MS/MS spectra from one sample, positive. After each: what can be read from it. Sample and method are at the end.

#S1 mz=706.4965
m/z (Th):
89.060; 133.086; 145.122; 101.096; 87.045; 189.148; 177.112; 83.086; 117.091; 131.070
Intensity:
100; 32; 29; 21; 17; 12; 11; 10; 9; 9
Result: Tentative composition C33H72NO14+. A better scan would help confirm this. (p = 0.54). RT 247 s.
Peaks:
  83.086: C6H11+
  87.045: C4H7O2+
  89.060: C4H9O2+
  101.096: C6H13O+
  117.091: C6H13O2+
  145.122: C8H17O2+
  189.148: C10H21O3+

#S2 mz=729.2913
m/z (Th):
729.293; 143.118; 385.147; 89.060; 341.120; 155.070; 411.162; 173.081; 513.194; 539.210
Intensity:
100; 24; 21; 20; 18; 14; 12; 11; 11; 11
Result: Likely formula C32H50O17 ([M+Na]+, ion C32H50NaO17+). Likely class: Carboxylic acids and derivatives. (p = 0.91). RT 257 s.
Peaks:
  89.060: C4H9O2+
  155.070: C8H11O3+
  173.081: C8H13O4+
  341.120: C14H22NaO8+
  385.147: C16H26NaO9+
  411.162: C18H28NaO9+
  513.194: C22H34NaO12+
  539.210: C24H36NaO12+
  729.293: C32H50NaO17+ (precursor)

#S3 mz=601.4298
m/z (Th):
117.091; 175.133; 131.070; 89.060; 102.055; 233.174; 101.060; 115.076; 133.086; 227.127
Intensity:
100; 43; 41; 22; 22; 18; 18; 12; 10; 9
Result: Fragments with one fitting formula: 117.091 C6H13O2+, 115.076 C6H11O2+, 102.055 C4H8NO2+, 101.060 C5H9O2+, 89.060 C4H9O2+. RT 256 s.

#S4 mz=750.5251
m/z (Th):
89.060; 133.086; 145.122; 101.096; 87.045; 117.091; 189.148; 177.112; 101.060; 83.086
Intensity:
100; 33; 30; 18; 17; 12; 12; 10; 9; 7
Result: Fragments with one fitting formula: 117.091 C6H13O2+, 101.096 C6H13O+, 101.060 C5H9O2+, 89.060 C4H9O2+, 87.045 C4H7O2+, 83.086 C6H11+. Candidate ion formulas, none certain: C39H77NO10P+ (93% of fragment height). RT 248 s.

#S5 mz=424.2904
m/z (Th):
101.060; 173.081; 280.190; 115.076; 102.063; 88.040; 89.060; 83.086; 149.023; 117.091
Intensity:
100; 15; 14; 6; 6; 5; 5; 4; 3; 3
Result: Tentative composition C20H42NO8+. (p = 0.65). RT 250 s.
Peaks:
  83.086: C6H11+
  89.060: C4H9O2+
  101.060: C5H9O2+
  115.076: C6H11O2+
  173.081: C8H13O4+

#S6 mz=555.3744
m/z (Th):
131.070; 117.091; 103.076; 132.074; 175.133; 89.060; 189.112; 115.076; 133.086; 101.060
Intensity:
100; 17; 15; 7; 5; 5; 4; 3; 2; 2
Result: Tentative composition C27H55O11+. (p = 0.85). RT 255 s.
Peaks:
  89.060: C4H9O2+
  103.076: C5H11O2+
  117.091: C6H13O2+
  175.133: C9H19O3+

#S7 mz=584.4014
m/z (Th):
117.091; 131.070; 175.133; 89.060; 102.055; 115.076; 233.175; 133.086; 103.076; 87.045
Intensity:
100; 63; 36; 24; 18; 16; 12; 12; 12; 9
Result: Candidate ion formulas, none certain: C28H58NO11+ (91% of fragment height). If C28H58NO11+: fragments: 233.175 C12H25O4+, 175.133 C9H19O3+, 117.091 C6H13O2+, 115.076 C6H11O2+, 103.076 C5H11O2+, 89.060 C4H9O2+, 87.045 C4H7O2+. RT 257 s.

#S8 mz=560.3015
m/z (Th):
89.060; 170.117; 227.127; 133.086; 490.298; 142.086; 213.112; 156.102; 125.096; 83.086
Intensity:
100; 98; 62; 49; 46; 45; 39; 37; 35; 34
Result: Fragments with one fitting formula: 125.096 C8H13O+, 89.060 C4H9O2+, 83.086 C6H11+. RT 246 s.

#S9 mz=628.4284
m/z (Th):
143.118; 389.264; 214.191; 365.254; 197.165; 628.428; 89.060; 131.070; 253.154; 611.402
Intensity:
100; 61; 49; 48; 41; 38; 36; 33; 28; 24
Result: Mass differences fit NH3 to 611.402. Fragments with one fitting formula: 89.060 C4H9O2+. RT 262 s.

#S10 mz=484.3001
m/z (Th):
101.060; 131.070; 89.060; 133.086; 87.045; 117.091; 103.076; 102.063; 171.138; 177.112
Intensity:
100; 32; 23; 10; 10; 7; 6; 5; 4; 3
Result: Fragments with one fitting formula: 117.091 C6H13O2+, 103.076 C5H11O2+, 101.060 C5H9O2+, 89.060 C4H9O2+, 87.045 C4H7O2+. RT 258 s.

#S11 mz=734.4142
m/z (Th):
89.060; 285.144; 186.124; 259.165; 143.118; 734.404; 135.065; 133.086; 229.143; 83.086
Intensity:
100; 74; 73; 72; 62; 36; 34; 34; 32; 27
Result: Fragments with one fitting formula: 89.060 C4H9O2+, 83.086 C6H11+. RT 242 s.

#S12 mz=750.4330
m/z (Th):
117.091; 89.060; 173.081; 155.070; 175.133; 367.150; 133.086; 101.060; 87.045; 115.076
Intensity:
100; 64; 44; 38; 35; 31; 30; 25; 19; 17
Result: Fragments with one fitting formula: 117.091 C6H13O2+, 115.076 C6H11O2+, 101.060 C5H9O2+, 89.060 C4H9O2+, 87.045 C4H7O2+. RT 260 s.

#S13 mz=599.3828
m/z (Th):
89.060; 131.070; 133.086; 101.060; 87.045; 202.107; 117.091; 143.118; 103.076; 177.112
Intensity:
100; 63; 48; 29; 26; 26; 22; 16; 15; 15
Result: Fragments with one fitting formula: 117.091 C6H13O2+, 103.076 C5H11O2+, 101.060 C5H9O2+, 89.060 C4H9O2+, 87.045 C4H7O2+. RT 242 s.

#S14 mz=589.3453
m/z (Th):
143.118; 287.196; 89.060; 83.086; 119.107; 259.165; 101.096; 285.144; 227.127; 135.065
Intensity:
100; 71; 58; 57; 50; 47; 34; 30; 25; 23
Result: Fragments with one fitting formula: 119.107 C6H15O2+, 101.096 C6H13O+, 89.060 C4H9O2+, 83.086 C6H11+. RT 253 s.

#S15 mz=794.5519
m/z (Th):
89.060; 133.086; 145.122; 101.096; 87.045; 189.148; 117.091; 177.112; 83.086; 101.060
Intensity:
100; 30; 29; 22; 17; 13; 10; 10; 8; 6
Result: Fragments with one fitting formula: 117.091 C6H13O2+, 101.096 C6H13O+, 101.060 C5H9O2+, 89.060 C4H9O2+, 87.045 C4H7O2+, 83.086 C6H11+. RT 248 s.

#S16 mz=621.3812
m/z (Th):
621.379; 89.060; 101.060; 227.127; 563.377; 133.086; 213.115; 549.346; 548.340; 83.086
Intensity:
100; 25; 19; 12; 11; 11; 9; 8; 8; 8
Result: Fragments with one fitting formula: 101.060 C5H9O2+, 89.060 C4H9O2+, 83.086 C6H11+. RT 260 s.

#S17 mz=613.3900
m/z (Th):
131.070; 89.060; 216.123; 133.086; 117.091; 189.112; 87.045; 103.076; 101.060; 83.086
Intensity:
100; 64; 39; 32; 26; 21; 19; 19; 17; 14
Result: Fragments with one fitting formula: 117.091 C6H13O2+, 103.076 C5H11O2+, 101.060 C5H9O2+, 89.060 C4H9O2+, 87.045 C4H7O2+, 83.086 C6H11+. Candidate ion formulas, none certain: C28H57N2O12+ (100% of fragment height). RT 253 s.

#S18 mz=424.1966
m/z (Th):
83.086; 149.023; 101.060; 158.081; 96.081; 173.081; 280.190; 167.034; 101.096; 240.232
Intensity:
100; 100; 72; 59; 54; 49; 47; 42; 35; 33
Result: Tentative composition C21H30NO8+. This spectrum alone may not be enough to confirm it. (p = 0.63). RT 254 s.
Peaks:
  83.086: C6H11+
  101.060: C5H9O2+
  101.096: C6H13O+
  149.023: C8H5O3+
  158.081: C7H12NO3+
  167.034: C8H7O4+
  173.081: C8H13O4+
  280.190: C16H26NO3+

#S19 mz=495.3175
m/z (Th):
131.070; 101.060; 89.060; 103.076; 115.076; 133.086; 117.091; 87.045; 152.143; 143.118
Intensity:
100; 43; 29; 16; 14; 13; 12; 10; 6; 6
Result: Fragments with one fitting formula: 152.143 C10H18N+, 117.091 C6H13O2+, 115.076 C6H11O2+, 103.076 C5H11O2+, 101.060 C5H9O2+, 89.060 C4H9O2+, 87.045 C4H7O2+. Candidate ion formulas, none certain: C25H43N4O6+ (93% of fragment height). RT 246 s.

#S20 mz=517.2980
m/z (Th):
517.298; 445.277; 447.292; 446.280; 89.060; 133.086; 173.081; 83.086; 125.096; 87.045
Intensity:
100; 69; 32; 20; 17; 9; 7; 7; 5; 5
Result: Tentative composition C22H41N6O8+. This spectrum alone may not be enough to confirm it. (p = 0.61). RT 244 s.
Peaks:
  83.086: C6H11+
  87.045: C4H7O2+
  89.060: C4H9O2+
  125.096: C8H13O+
  173.081: C8H13O4+
  445.277: C19H37N6O6+
  447.292: C19H39N6O6+
  517.298: C22H41N6O8+ (precursor)

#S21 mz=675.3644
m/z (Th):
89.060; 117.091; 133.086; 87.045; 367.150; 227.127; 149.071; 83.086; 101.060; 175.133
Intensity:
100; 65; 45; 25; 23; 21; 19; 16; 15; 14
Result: Fragments with one fitting formula: 117.091 C6H13O2+, 101.060 C5H9O2+, 89.060 C4H9O2+, 87.045 C4H7O2+, 83.086 C6H11+. RT 249 s.

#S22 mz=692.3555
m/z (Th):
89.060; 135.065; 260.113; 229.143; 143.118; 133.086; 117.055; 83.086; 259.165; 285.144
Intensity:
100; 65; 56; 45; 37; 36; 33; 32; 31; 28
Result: Fragments with one fitting formula: 117.055 C5H9O3+, 89.060 C4H9O2+, 83.086 C6H11+. RT 245 s.

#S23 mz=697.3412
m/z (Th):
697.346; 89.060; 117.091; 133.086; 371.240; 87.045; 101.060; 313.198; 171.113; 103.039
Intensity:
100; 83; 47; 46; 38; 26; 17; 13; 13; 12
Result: Fragments with one fitting formula: 117.091 C6H13O2+, 103.039 C4H7O3+, 101.060 C5H9O2+, 89.060 C4H9O2+, 87.045 C4H7O2+. RT 250 s.

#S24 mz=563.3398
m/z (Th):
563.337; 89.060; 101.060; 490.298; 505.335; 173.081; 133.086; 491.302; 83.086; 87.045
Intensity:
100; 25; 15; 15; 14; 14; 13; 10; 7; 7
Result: Fragments with one fitting formula: 101.060 C5H9O2+, 89.060 C4H9O2+, 87.045 C4H7O2+, 83.086 C6H11+. RT 243 s.

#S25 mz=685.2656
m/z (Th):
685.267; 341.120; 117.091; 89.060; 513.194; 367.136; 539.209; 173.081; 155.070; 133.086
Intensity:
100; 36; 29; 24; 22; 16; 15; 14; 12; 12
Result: Likely formula C30H46O16 ([M+Na]+, ion C30H46NaO16+). Likely class: Carboxylic acids and derivatives. Another ion of the same compound would help confirm this. (p = 0.82). RT 256 s.
Peaks:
  89.060: C4H9O2+
  117.091: C6H13O2+
  155.070: C8H11O3+
  173.081: C8H13O4+
  341.120: C14H22NaO8+
  367.136: C16H24NaO8+
  513.194: C22H34NaO12+
  539.209: C24H36NaO12+
  685.267: C30H46NaO16+ (precursor)

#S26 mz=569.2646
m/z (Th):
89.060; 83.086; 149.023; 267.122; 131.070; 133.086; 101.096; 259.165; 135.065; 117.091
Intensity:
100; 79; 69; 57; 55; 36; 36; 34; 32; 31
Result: Fragments with one fitting formula: 117.091 C6H13O2+, 101.096 C6H13O+, 89.060 C4H9O2+, 83.086 C6H11+. RT 255 s.

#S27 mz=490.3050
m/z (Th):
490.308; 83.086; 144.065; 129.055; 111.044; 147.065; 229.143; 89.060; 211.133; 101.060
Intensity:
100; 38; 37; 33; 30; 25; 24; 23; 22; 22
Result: Fragments with one fitting formula: 144.065 C6H10NO3+, 129.055 C6H9O3+, 111.044 C6H7O2+, 101.060 C5H9O2+, 89.060 C4H9O2+, 83.086 C6H11+. RT 259 s.

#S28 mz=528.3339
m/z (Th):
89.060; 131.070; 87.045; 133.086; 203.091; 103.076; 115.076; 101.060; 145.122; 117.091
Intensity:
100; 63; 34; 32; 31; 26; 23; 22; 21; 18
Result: Fragments with one fitting formula: 117.091 C6H13O2+, 115.076 C6H11O2+, 103.076 C5H11O2+, 101.060 C5H9O2+, 89.060 C4H9O2+, 87.045 C4H7O2+. RT 245 s.

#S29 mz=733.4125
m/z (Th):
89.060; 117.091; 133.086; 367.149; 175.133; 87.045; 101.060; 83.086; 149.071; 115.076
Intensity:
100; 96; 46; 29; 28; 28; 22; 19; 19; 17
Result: Fragments with one fitting formula: 117.091 C6H13O2+, 115.076 C6H11O2+, 101.060 C5H9O2+, 89.060 C4H9O2+, 87.045 C4H7O2+, 83.086 C6H11+. Candidate ion formulas, none certain: C35H61N2O14+ (100% of fragment height). RT 262 s.

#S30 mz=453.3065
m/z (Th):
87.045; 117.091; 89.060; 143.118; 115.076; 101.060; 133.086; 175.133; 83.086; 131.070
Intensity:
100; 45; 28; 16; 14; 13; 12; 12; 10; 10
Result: Likely formula C22H44O9 ([M+H]+, ion C22H45O9+). (p = 0.73). RT 255 s.
Peaks:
  83.086: C6H11+
  87.045: C4H7O2+
  89.060: C4H9O2+
  101.060: C5H9O2+
  115.076: C6H11O2+
  117.091: C6H13O2+
  175.133: C9H19O3+

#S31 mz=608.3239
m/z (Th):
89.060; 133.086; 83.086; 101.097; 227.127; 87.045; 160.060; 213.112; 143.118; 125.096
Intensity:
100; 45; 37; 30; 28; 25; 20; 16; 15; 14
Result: Fragments with one fitting formula: 125.096 C8H13O+, 101.097 C6H13O+, 89.060 C4H9O2+, 87.045 C4H7O2+, 83.086 C6H11+. RT 252 s.

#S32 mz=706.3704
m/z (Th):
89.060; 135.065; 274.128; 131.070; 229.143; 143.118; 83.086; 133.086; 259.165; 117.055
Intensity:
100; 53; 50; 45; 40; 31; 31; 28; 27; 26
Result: Fragments with one fitting formula: 117.055 C5H9O3+, 89.060 C4H9O2+, 83.086 C6H11+. RT 250 s.

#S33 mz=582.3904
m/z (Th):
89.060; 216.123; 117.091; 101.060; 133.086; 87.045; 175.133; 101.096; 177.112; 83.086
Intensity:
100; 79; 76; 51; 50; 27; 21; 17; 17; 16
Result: Fragments with one fitting formula: 117.091 C6H13O2+, 101.096 C6H13O+, 101.060 C5H9O2+, 89.060 C4H9O2+, 87.045 C4H7O2+, 83.086 C6H11+. RT 248 s.

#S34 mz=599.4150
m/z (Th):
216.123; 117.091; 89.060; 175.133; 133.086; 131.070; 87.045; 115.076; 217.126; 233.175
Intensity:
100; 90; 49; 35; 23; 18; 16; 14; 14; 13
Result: Fragments with one fitting formula: 117.091 C6H13O2+, 115.076 C6H11O2+, 89.060 C4H9O2+, 87.045 C4H7O2+. RT 248 s.

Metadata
Listed for the study as a whole: Homo sapiens, environmental samples
MS platform: Orbitrap (Q-Exactive)
Study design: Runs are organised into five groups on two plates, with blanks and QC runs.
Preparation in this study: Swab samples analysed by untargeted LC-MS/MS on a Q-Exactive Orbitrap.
Sample metadata: material: swab
